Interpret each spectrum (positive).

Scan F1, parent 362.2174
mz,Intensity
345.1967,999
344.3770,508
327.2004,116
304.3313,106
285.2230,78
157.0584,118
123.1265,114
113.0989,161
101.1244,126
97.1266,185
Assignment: Ion formula C17H32NO7+; adduct and structure open. A better scan would help confirm this. RT = 13.2 min

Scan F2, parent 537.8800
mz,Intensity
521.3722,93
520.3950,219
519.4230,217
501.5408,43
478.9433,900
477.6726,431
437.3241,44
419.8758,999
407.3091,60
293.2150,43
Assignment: Reads as inorganic or metal-containing ion. A better scan would help confirm this. RT = 13.4 min

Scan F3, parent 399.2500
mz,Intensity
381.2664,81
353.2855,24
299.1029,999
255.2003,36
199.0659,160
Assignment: Ion formula C18H40O7P+; adduct and structure open. A better scan would help confirm this. Some main peaks are unassigned, so the spectrum may be mixed. RT = 13.3 min

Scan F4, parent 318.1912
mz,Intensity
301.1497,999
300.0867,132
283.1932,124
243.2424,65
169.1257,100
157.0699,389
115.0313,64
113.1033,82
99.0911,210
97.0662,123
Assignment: Ion formula C15H28NO6+; adduct and structure open. A better scan would help confirm this. RT = 13.2 min

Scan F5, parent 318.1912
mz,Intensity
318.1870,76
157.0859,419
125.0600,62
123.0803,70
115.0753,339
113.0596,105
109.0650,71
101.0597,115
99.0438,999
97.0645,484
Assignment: C15H28NO6+; most likely C15H24O6 as [M+NH4]+. No structure assigned. RT = 13.2 min.
Chance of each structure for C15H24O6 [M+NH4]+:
  CC=COC1C(C2COC(C)(C)O2)OC2OC(C)(C)OC21, p=11%
  not listed, p=89%
Annotated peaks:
  157.0859 C8H13O3+
  125.0600 C7H9O2+
  123.0803 C8H11O+
  115.0753 C6H11O2+
  113.0596 C6H9O2+
  109.0650 C7H9O+
  101.0597 C5H9O2+
  99.0438 C5H7O2+
  97.0645 C6H9O+

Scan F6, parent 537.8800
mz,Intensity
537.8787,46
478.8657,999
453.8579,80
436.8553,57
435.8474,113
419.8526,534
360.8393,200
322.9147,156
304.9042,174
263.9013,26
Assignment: Reads as inorganic or metal-containing ion. RT = 13.4 min

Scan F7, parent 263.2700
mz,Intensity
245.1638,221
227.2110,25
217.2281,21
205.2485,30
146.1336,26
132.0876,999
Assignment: Tentative composition C14H35N2O2+. A better scan would help confirm this. Some main peaks are unassigned, so the spectrum may be mixed. RT = 13.3 min

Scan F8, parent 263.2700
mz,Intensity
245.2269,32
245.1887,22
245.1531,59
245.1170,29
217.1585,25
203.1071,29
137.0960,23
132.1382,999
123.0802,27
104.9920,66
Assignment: Tentative composition C14H35N2O2+. RT = 13.2 min.
Annotated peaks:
  132.1382 C7H18NO+

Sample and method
MS platform: LTQ Velos ETD
Study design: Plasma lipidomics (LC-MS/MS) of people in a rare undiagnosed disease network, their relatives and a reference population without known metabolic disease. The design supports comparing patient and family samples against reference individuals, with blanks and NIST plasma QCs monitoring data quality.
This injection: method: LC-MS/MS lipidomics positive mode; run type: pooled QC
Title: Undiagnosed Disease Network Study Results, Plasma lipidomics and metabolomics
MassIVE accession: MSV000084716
